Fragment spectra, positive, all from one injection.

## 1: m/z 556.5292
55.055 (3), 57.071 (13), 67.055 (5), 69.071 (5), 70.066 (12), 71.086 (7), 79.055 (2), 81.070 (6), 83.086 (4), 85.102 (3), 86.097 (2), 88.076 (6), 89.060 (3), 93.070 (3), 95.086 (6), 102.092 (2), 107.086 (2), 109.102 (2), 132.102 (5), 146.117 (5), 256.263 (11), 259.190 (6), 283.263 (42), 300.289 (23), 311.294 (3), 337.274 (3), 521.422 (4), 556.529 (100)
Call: Best ion formula, uncertain: C34H70NO4+. Confidence 0.81. Energy setting: 27.5.
Fragment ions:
- m/z 55.055 C4H7+
- m/z 57.071 C4H9+
- m/z 67.055 C5H7+
- m/z 69.071 C5H9+
- m/z 70.066 C4H8N+
- m/z 71.086 C5H11+
- m/z 79.055 C6H7+
- m/z 81.070 C6H9+
- m/z 83.086 C6H11+
- m/z 85.102 C6H13+
- m/z 86.097 C5H12N+
- m/z 88.076 C4H10NO+
- m/z 93.070 C7H9+
- m/z 95.086 C7H11+
- m/z 102.092 C5H12NO+
- m/z 107.086 C8H11+
- m/z 109.102 C8H13+
- m/z 132.102 C6H14NO2+
- m/z 146.117 C7H16NO2+
- m/z 256.263 C16H34NO+
- m/z 259.190 C14H27O4+
- m/z 283.263 C18H35O2+
- m/z 300.289 C18H38NO2+
- m/z 311.294 C20H39O2+
- m/z 556.529 C34H70NO4+ precursor

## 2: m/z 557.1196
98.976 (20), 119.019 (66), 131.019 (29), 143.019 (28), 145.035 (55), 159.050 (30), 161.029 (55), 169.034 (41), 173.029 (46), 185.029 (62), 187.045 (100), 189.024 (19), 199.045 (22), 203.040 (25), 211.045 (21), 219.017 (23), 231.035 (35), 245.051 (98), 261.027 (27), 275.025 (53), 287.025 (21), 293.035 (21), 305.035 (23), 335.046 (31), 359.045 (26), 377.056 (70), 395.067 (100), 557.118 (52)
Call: Mass differences fit C6H10O5 to 395.067, C6H12O6 to 377.056. Energy setting: 27.5.

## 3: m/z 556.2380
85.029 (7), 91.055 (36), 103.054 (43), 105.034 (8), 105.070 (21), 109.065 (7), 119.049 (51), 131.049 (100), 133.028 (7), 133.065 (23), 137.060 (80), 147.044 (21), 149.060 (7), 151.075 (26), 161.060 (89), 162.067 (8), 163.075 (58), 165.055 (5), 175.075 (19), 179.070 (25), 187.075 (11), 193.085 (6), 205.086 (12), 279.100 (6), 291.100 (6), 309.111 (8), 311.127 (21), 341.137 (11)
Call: Tentatively COc1cc(C(OC2OC(CO)C(O)C(O)C2O)C(CO)Oc2ccc(C=CCO)cc2OC)ccc1O or a related isomer (C26H34O12, [M+NH4]+). Confidence 0.53. Energy setting: 27.5.
Fragment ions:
- m/z 85.029 C4H5O2+
- m/z 91.055 C7H7+
- m/z 103.054 C8H7+
- m/z 105.034 C7H5O+
- m/z 105.070 C8H9+
- m/z 109.065 C7H9O+
- m/z 119.049 C8H7O+
- m/z 131.049 C9H7O+
- m/z 133.028 C8H5O2+
- m/z 133.065 C9H9O+
- m/z 137.060 C8H9O2+
- m/z 147.044 C9H7O2+
- m/z 149.060 C9H9O2+
- m/z 151.075 C9H11O2+
- m/z 161.060 C10H9O2+
- m/z 163.075 C10H11O2+
- m/z 165.055 C9H9O3+
- m/z 175.075 C11H11O2+
- m/z 179.070 C10H11O3+
- m/z 187.075 C12H11O2+
- m/z 193.085 C11H13O3+
- m/z 205.086 C12H13O3+
Structure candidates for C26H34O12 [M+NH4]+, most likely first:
- Citrusin A, COc1cc(C=CCO)ccc1OC(CO)C(O)c1ccc(OC2OC(CO)C(O)C(O)C2O)c(OC)c1 (30%)
- COc1ccc(C(OC2OC(CO)C(O)C(O)C2O)C(CO)Oc2ccc(C=CCO)cc2OC)cc1O (13%)
- COc1cc(C(OC2OC(CO)C(O)C(O)C2O)C(CO)Oc2ccc(C=CCO)cc2OC)ccc1O (11%)
- COc1cc(C(O)C(CO)Oc2ccc(C=CCOC3OC(CO)C(O)C(O)C3O)cc2OC)ccc1O (7%)
- COc1cc(C(O)C(COC2OC(CO)C(O)C(O)C2O)Oc2ccc(C=CCO)cc2OC)ccc1O (7%)
- other (32%)

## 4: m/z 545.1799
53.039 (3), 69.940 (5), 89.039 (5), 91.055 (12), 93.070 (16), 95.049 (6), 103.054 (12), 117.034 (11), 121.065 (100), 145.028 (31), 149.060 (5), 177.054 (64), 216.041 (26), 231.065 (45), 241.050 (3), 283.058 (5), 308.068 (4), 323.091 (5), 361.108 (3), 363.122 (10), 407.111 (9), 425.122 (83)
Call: Ranked ion formulas (unconfirmed): C31H29O9+, score 0.78. If right, neutral C31H28O9, [M+H]+. Assuming C31H29O9+: assigned ions: 425.122 C23H21O8+, 363.122 C22H19O5+, 323.091 C19H15O5+, 231.065 C13H11O4+, 177.054 C10H9O3+, 149.060 C9H9O2+, 145.028 C9H5O2+, 121.065 C8H9O+, 117.034 C8H5O+, 103.054 C8H7+, 95.049 C6H7O+, 93.070 C7H9+, 91.055 C7H7+, 89.039 C7H5+. Energy setting: 27.5.

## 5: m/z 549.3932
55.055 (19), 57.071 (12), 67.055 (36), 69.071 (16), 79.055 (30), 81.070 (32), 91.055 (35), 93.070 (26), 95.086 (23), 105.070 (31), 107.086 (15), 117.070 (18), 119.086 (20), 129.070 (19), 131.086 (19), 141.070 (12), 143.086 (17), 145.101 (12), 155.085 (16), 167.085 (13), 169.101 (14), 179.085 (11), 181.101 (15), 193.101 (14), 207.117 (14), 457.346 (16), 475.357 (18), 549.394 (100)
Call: Ranked ion formulas (unconfirmed): C36H53O4+, score 0.76; C28H57N2O6S+, score 0.15. Assuming C36H53O4+: main product ions: 475.357 C33H47O2+, 457.346 C33H45O+, 207.117 C16H15+, 193.101 C15H13+, 181.101 C14H13+, 179.085 C14H11+, 169.101 C13H13+, 167.085 C13H11+, 155.085 C12H11+, 145.101 C11H13+, 143.086 C11H11+, 141.070 C11H9+, 131.086 C10H11+, 129.070 C10H9+, 119.086 C9H11+, 117.070 C9H9+, 107.086 C8H11+, 105.070 C8H9+, 95.086 C7H11+, 93.070 C7H9+, 91.055 C7H7+, 81.070 C6H9+, 79.055 C6H7+, 69.071 C5H9+, 67.055 C5H7+, 57.071 C4H9+, 55.055 C4H7+. Energy setting: 27.5.

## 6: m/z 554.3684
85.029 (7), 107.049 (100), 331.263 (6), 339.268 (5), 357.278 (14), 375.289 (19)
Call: Ranked ion formulas (unconfirmed): C30H52NO8+, score 0.79. Assuming C30H52NO8+: assigned ions: 375.289 C24H39O3+, 357.278 C24H37O2+, 331.263 C22H35O2+, 107.049 C7H7O+, 85.029 C4H5O2+. Energy setting: 27.5.

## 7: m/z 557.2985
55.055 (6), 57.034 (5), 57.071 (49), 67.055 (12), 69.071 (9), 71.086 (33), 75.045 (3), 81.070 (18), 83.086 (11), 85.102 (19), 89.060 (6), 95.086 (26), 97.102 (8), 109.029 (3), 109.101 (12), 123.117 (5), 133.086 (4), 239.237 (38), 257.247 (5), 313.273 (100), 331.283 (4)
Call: Probably SQMG 16:0, C25H48O11S, as [M+H]+. Confidence 0.73. Energy setting: 27.5.
Fragment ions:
- m/z 55.055 C4H7+
- m/z 57.034 C3H5O+
- m/z 57.071 C4H9+
- m/z 67.055 C5H7+
- m/z 69.071 C5H9+
- m/z 71.086 C5H11+
- m/z 81.070 C6H9+
- m/z 83.086 C6H11+
- m/z 85.102 C6H13+
- m/z 89.060 C4H9O2+
- m/z 95.086 C7H11+
- m/z 97.102 C7H13+
- m/z 109.101 C8H13+
- m/z 123.117 C9H15+
- m/z 239.237 C16H31O+
- m/z 257.247 C16H33O2+
- m/z 313.273 C19H37O3+

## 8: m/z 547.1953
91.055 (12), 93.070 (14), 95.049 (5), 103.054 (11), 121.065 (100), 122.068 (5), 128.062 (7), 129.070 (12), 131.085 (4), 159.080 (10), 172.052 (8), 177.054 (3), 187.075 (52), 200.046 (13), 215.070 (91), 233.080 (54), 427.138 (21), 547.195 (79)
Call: Ranked ion formulas (unconfirmed): C31H31O9+, score 0.77. If right, neutral C31H30O9, [M+H]+. Assuming C31H31O9+: peaks explained: 427.138 C23H23O8+, 233.080 C13H13O4+, 215.070 C13H11O3+, 187.075 C12H11O2+, 159.080 C11H11O+, 129.070 C10H9+, 121.065 C8H9O+, 103.054 C8H7+, 95.049 C6H7O+, 93.070 C7H9+, 91.055 C7H7+. Energy setting: 27.5.

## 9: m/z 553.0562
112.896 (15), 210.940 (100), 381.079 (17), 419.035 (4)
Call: Reads as inorganic or metal-containing ion. Confidence 0.80. Energy setting: 27.5.

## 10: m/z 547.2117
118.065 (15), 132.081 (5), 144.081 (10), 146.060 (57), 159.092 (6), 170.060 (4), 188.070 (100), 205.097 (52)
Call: Ranked ion formulas (unconfirmed): C23H35N2O13+, score 0.23. By mass alone: 159.092 C10H11N2+, 144.081 C10H10N+, 118.065 C8H8N+. Energy setting: 27.5.

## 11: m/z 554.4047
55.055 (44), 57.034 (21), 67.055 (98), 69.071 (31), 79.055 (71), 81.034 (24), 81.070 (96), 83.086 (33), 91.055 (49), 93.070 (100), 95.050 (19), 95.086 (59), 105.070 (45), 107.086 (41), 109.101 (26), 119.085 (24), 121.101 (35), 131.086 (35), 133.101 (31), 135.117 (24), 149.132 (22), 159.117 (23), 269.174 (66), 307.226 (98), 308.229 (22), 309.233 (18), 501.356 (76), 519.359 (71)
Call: Best ion formula, uncertain: C31H56NO7+. Confidence 0.83. Energy setting: 27.5.
Fragment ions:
- m/z 55.055 C4H7+
- m/z 57.034 C3H5O+
- m/z 67.055 C5H7+
- m/z 69.071 C5H9+
- m/z 79.055 C6H7+
- m/z 81.034 C5H5O+
- m/z 81.070 C6H9+
- m/z 83.086 C6H11+
- m/z 91.055 C7H7+
- m/z 93.070 C7H9+
- m/z 95.050 C6H7O+
- m/z 95.086 C7H11+
- m/z 105.070 C8H9+
- m/z 107.086 C8H11+
- m/z 109.101 C8H13+
- m/z 119.085 C9H11+
- m/z 121.101 C9H13+
- m/z 131.086 C10H11+
- m/z 133.101 C10H13+
- m/z 135.117 C10H15+
- m/z 149.132 C11H17+
- m/z 159.117 C12H15+
- m/z 307.226 C19H31O3+
- m/z 501.356 C31H49O5+ (2 H2O + NH3 lost)

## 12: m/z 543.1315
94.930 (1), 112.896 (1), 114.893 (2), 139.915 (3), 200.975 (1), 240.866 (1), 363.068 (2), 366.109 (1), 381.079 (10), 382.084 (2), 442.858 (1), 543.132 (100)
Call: Best ion formula, uncertain: C21H28NaO15+. Confidence 0.87. Energy setting: 27.5.
Fragment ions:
- m/z 363.068 C15H16NaO9+ (C6H12O6 lost)
- m/z 381.079 C15H18NaO10+ (C6H10O5 lost)
- m/z 543.132 C21H28NaO15+ precursor

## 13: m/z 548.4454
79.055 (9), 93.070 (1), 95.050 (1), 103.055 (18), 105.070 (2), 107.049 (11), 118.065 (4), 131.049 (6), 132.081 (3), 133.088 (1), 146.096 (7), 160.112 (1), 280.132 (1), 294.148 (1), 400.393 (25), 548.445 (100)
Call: Best ion formula, uncertain: C37H58NO2+. Confidence 0.67. Energy setting: 27.5.
Fragment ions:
- m/z 79.055 C6H7+
- m/z 103.055 C8H7+
- m/z 105.070 C8H9+
- m/z 107.049 C7H7O+
- m/z 118.065 C8H8N+
- m/z 131.049 C9H7O+
- m/z 132.081 C9H10N+
- m/z 146.096 C10H12N+
- m/z 160.112 C11H14N+
- m/z 294.148 C19H20NO2+
- m/z 400.393 C28H50N+ (C9H8O2 lost)
- m/z 548.445 C37H58NO2+ precursor

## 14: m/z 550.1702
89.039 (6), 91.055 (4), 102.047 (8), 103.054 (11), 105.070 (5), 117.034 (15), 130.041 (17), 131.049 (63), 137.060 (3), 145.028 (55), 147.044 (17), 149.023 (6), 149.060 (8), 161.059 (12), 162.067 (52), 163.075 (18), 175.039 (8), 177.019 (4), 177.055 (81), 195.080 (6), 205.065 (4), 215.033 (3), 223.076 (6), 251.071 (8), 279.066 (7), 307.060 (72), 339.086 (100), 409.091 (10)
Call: Best ion formula, uncertain: C29H28NO10+. Confidence 0.59. Energy setting: 27.5.
Fragment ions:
- m/z 89.039 C7H5+
- m/z 91.055 C7H7+
- m/z 103.054 C8H7+
- m/z 105.070 C8H9+
- m/z 117.034 C8H5O+
- m/z 130.041 C9H6O+•
- m/z 131.049 C9H7O+
- m/z 145.028 C9H5O2+
- m/z 147.044 C9H7O2+
- m/z 149.023 C8H5O3+
- m/z 149.060 C9H9O2+
- m/z 161.059 C10H9O2+
- m/z 162.067 C10H10O2+•
- m/z 163.075 C10H11O2+
- m/z 175.039 C10H7O3+
- m/z 177.019 C9H5O4+
- m/z 177.055 C10H9O3+
- m/z 195.080 C14H11O+
- m/z 223.076 C15H11O2+
- m/z 251.071 C16H11O3+
- m/z 279.066 C17H11O4+
- m/z 307.060 C18H11O5+
- m/z 339.086 C19H15O6+
- m/z 409.091 C22H17O8+ (C7H11NO2 lost)

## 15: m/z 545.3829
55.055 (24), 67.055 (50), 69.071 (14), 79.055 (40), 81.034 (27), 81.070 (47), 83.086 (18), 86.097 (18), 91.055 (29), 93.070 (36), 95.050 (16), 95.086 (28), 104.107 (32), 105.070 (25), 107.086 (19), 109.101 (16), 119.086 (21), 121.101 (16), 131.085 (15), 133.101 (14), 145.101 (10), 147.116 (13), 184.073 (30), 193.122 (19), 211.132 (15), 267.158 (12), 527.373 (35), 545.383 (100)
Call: Mass differences fit H2O to 527.373. By mass alone: 147.116 C11H15+, 145.101 C11H13+, 133.101 C10H13+, 131.085 C10H11+, 121.101 C9H13+, 119.086 C9H11+, 109.101 C8H13+, 107.086 C8H11+, 105.070 C8H9+, 104.107 C5H14NO+, 95.086 C7H11+, 95.050 C6H7O+, 93.070 C7H9+, 91.055 C7H7+, 86.097 C5H12N+, 83.086 C6H11+, 81.070 C6H9+, 81.034 C5H5O+, 79.055 C6H7+, 69.071 C5H9+, 67.055 C5H7+, 55.055 C4H7+. Energy setting: 27.5.

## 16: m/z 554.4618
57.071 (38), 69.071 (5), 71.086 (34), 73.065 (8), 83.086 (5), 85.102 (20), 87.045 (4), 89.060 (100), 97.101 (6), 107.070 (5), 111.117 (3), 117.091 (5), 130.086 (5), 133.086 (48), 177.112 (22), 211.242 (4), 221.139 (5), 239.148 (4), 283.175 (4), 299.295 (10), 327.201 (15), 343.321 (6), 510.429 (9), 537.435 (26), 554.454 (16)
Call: Tentatively CCCCCCCCCCCCCCCOCCOCCOCCOCCOCCOCCOCCO or a related isomer (C29H60O8, [M+NH4]+). Likely class: Organooxygen compounds. Confidence 0.64. Energy setting: 27.5.
Fragment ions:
- m/z 57.071 C4H9+
- m/z 69.071 C5H9+
- m/z 71.086 C5H11+
- m/z 73.065 C4H9O+
- m/z 83.086 C6H11+
- m/z 85.102 C6H13+
- m/z 97.101 C7H13+
- m/z 107.070 C4H11O3+
- m/z 117.091 C6H13O2+
- m/z 211.242 C15H31+
- m/z 283.175 C12H27O7+
- m/z 299.295 C19H39O2+
- m/z 327.201 C14H31O8+
- m/z 537.435 C29H61O8+ (NH3 lost)
Structure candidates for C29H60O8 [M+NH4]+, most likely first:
- CCCCCCCCCCCCCCCOCCOCCOCCOCCOCCOCCOCCO (64%)
- other (36%)

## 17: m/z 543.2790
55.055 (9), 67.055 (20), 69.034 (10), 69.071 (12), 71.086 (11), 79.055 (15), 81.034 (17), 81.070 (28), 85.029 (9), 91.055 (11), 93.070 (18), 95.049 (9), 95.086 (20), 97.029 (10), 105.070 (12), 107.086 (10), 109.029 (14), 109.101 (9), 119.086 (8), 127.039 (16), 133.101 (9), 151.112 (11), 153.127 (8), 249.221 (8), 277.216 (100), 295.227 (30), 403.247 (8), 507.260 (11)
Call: Best ion formula, uncertain: C27H43O11+. Confidence 0.88. Energy setting: 27.5.
Fragment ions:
- m/z 55.055 C4H7+
- m/z 67.055 C5H7+
- m/z 69.034 C4H5O+
- m/z 69.071 C5H9+
- m/z 71.086 C5H11+
- m/z 79.055 C6H7+
- m/z 81.034 C5H5O+
- m/z 81.070 C6H9+
- m/z 85.029 C4H5O2+
- m/z 91.055 C7H7+
- m/z 93.070 C7H9+
- m/z 95.049 C6H7O+
- m/z 95.086 C7H11+
- m/z 97.029 C5H5O2+
- m/z 105.070 C8H9+
- m/z 107.086 C8H11+
- m/z 109.029 C6H5O2+
- m/z 109.101 C8H13+
- m/z 119.086 C9H11+
- m/z 127.039 C6H7O3+
- m/z 133.101 C10H13+
- m/z 151.112 C10H15O+
- m/z 153.127 C10H17O+
- m/z 249.221 C17H29O+
- m/z 277.216 C18H29O2+
- m/z 295.227 C18H31O3+
- m/z 403.247 C24H35O5+ (C3H8O6 lost)
- m/z 507.260 C27H39O9+ (2 H2O lost)
Structure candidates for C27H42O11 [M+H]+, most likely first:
- CCCCCC(=O)C=CC=CCCCCCCCC(=O)OC1OC(COC(=O)CC(=O)O)C(O)C(O)C1O (in silico) (12%)
- other (88%)

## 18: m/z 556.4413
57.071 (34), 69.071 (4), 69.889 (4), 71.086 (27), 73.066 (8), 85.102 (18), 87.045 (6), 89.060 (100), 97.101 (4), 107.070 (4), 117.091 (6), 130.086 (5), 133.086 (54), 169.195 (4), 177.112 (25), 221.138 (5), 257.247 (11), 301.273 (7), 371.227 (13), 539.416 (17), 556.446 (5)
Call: [M+NH4]+ of C28H58O9; probably Octaethylene glycol monododecyl ether, CCCCCCCCCCCCOCCOCCOCCOCCOCCOCCOCCOCCO or a near isomer. Likely class: Organooxygen compounds. Confidence 0.72. Energy setting: 27.5.
Fragment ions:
- m/z 57.071 C4H9+
- m/z 71.086 C5H11+
- m/z 73.066 C4H9O+
- m/z 85.102 C6H13+
- m/z 87.045 C4H7O2+
- m/z 89.060 C4H9O2+
- m/z 97.101 C7H13+
- m/z 107.070 C4H11O3+
- m/z 117.091 C6H13O2+
- m/z 133.086 C6H13O3+
- m/z 177.112 C8H17O4+
- m/z 221.138 C10H21O5+
- m/z 257.247 C16H33O2+
- m/z 301.273 C18H37O3+
- m/z 371.227 C16H35O9+ (C12H27N lost)
- m/z 539.416 C28H59O9+ (NH3 lost)
- m/z 556.446 C28H62NO9+ precursor
Structure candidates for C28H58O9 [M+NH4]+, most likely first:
- Octaethylene glycol monododecyl ether, CCCCCCCCCCCCOCCOCCOCCOCCOCCOCCOCCOCCO (72%)
- other (28%)

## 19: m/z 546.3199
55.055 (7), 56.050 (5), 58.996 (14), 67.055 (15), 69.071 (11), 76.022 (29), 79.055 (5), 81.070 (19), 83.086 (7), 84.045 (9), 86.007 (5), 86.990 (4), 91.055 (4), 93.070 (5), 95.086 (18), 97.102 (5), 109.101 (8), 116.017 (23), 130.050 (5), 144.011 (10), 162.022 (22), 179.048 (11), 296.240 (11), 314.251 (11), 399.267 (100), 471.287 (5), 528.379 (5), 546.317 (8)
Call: C26H48N3O7S+; most likely C26H47N3O7S as [M+H]+. No structure assigned. Confidence 0.89. Energy setting: 27.5.
Fragment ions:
- m/z 55.055 C4H7+
- m/z 56.050 C3H6N+
- m/z 58.996 C2H3S+
- m/z 67.055 C5H7+
- m/z 69.071 C5H9+
- m/z 76.022 C2H6NS+
- m/z 79.055 C6H7+
- m/z 81.070 C6H9+
- m/z 83.086 C6H11+
- m/z 84.045 C4H6NO+
- m/z 86.007 C3H4NS+
- m/z 86.990 C3H3OS+
- m/z 91.055 C7H7+
- m/z 93.070 C7H9+
- m/z 95.086 C7H11+
- m/z 97.102 C7H13+
- m/z 109.101 C8H13+
- m/z 116.017 C4H6NOS+
- m/z 130.050 C5H8NO3+
- m/z 144.011 C5H6NO2S+
- m/z 162.022 C5H8NO3S+
- m/z 296.240 C18H34NS+
- m/z 314.251 C18H36NOS+
- m/z 399.267 C21H39N2O3S+ (C5H9NO4 lost)
- m/z 546.317 C26H48N3O7S+ precursor

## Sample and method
Source given for the study: Coriandrum sativum
Instrument: Q Exactive
Data set: Reference metabolome of Coriandrum sativum, several tissues, redundant spectra removed
